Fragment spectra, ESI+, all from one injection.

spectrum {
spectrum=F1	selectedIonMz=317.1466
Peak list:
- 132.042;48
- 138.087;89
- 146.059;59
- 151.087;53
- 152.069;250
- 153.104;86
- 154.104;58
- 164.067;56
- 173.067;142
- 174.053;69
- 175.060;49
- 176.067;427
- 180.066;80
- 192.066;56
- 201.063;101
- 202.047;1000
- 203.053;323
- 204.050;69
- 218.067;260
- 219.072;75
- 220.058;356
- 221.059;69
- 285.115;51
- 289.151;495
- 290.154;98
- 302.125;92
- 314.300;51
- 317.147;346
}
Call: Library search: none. Candidate ion formulas, none certain: C10H26N2O7P+ (score 0.13, explains 87%). Losses from the precursor: CO to 289.151. tR 8.2 min.

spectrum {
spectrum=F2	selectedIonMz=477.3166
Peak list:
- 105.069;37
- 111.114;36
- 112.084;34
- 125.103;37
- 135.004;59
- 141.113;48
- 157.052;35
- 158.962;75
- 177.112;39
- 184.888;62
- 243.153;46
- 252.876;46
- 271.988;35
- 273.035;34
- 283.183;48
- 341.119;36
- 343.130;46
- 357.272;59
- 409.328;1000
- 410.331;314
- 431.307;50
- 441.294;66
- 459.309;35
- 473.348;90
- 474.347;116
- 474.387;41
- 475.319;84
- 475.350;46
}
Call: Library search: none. Candidate ion formulas, none certain: C26H46NaO6+ (score 0.29, explains 57%). tR 14.6 min.

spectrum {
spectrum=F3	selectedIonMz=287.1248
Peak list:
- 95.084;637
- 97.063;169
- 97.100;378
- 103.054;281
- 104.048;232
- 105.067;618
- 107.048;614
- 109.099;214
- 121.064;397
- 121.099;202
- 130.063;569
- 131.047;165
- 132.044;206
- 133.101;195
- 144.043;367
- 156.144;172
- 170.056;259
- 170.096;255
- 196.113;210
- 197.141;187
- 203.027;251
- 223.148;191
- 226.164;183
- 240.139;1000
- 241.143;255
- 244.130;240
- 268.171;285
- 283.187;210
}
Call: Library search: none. No formula scored well. Small ions: 97.100 C7H13+. tR 7.5 min.

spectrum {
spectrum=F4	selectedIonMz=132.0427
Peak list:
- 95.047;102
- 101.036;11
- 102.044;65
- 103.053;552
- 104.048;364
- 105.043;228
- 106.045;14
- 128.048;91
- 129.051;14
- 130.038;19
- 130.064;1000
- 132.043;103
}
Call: Ion formula C8H6NO+; adduct and structure open. Possibly formed in the source. Some main peaks are unassigned, so the spectrum may be mixed. tR 8.2 min.

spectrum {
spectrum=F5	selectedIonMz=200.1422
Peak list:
- 95.082;88
- 96.960;88
- 101.952;85
- 103.053;128 = C8H7+ (C6H11N lost)
- 108.079;66 = C7H10N+ (C7H8 lost)
- 110.099;70
- 110.957;70
- 113.962;60
- 114.955;209
- 115.052;141 = C9H7+ (C5H11N lost)
- 117.056;63
- 117.931;201
- 124.965;101
- 125.050;71
- 126.969;60
- 128.949;68
- 130.064;1000 = C9H8N+ (C5H10 lost)
- 130.965;100
- 131.066;88
- 131.973;55
- 134.963;55
- 152.106;61
- 154.073;121
- 168.078;58
- 174.902;61
- 188.129;61
- 198.029;65
- 198.139;66
}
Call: Tentative composition C14H18N+. Estimated probability 0.75. tR 9.4 min.

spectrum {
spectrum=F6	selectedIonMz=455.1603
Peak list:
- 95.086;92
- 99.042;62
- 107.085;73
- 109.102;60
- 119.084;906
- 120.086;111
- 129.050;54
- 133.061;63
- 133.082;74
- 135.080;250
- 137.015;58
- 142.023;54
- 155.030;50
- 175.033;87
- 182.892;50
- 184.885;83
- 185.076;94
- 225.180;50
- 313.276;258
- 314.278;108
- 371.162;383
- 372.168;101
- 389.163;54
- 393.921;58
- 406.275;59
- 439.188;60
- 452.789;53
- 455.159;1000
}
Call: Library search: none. No formula scored well. Small ions: 109.102 C8H13+, 95.086 C7H11+. tR 10.4 min.

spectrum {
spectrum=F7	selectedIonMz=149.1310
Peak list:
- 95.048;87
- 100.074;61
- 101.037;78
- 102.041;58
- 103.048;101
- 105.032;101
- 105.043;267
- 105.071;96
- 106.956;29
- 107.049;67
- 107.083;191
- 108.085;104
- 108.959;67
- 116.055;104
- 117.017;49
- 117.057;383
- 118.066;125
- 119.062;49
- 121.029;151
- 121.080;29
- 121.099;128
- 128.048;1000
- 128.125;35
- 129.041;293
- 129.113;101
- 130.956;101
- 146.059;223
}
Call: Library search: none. No formula scored well. Losses from the precursor: C2H4 to 121.099, C3H6 to 107.083. tR 9.4 min.

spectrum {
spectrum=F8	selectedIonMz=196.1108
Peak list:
- 95.047;96
- 98.058;82
- 98.973;50
- 106.063;154 = C7H8N+ (C7H6 lost)
- 112.955;52
- 112.966;58
- 113.960;64
- 117.055;79
- 118.967;55
- 128.951;90
- 130.063;214 = C9H8N+ (C5H6 lost)
- 131.068;53
- 134.058;512
- 135.042;86
- 141.968;49
- 150.055;128
- 151.061;264
- 154.066;140
- 155.065;53
- 166.087;166
- 167.072;55
- 179.072;68
- 179.093;173
- 180.080;839 = C13H10N+ (CH4 lost)
- 181.088;1000
- 182.091;147
- 187.027;52
- 196.112;415 = C14H14N+ (precursor)
}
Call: Tentative composition C14H14N+. Estimated probability 0.53. tR 8.2 min.

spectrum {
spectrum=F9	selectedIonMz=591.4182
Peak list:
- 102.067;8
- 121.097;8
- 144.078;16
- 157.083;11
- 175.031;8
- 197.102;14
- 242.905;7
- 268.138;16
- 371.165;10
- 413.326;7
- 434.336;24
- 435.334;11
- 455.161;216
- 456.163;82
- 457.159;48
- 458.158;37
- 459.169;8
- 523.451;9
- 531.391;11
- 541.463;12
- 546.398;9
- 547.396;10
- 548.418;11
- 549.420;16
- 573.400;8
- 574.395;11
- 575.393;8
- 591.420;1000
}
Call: Ion formula C29H56N6NaO5+; adduct and structure open. Another ion of the same compound would help confirm this. tR 10.4 min.

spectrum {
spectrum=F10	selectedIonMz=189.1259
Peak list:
- 97.967;263
- 103.053;287 = C8H7+ (C5H10O lost)
- 105.068;863 = C8H9+ (C5H8O lost)
- 107.048;560 = C7H7O+ (C6H10 lost)
- 112.989;399
- 115.052;195 = C9H7+ (C4H10O lost)
- 116.062;379
- 116.972;195
- 117.054;331
- 117.069;201 = C9H9+ (C4H8O lost)
- 119.084;256 = C9H11+ (C4H6O lost)
- 121.100;280 = C9H13+ (C4H4O lost)
- 124.991;321
- 128.060;1000
- 128.936;201
- 129.068;717 = C10H9+ (C3H8O lost)
- 130.063;707
- 131.068;239
- 133.063;195 = C9H9O+ (C4H8 lost)
- 135.042;201
- 142.999;328
- 143.073;328
- 143.084;403 = C11H11+ (C2H6O lost)
- 144.079;324
- 156.093;242
- 167.072;266
- 168.082;273
- 170.029;355
}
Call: Tentative composition C13H17O+. Estimated probability 0.76. tR 9.4 min.

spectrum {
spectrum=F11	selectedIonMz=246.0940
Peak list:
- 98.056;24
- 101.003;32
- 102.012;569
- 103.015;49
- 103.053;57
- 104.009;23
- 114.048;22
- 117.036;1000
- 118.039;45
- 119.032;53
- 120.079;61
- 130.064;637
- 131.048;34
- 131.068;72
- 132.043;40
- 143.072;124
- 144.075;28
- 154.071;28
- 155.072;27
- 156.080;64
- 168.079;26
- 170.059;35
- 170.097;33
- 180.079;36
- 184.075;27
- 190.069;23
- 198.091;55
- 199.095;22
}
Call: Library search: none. Candidate ion formulas, none certain: C14H16NOS+ (score 0.76, explains 80%). Under C14H16NOS+: assigned ions: 156.080 C11H10N+, 130.064 C9H8N+, 120.079 C8H10N+, 117.036 C5H9OS+, 103.053 C8H7+. tR 8.1 min.

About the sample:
Organism: Xenorhabdus
Mass spectrometer: impact
Preparation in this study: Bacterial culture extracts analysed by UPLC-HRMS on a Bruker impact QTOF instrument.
Data set: Xenorhabdus Photorhabdus GoetheUni
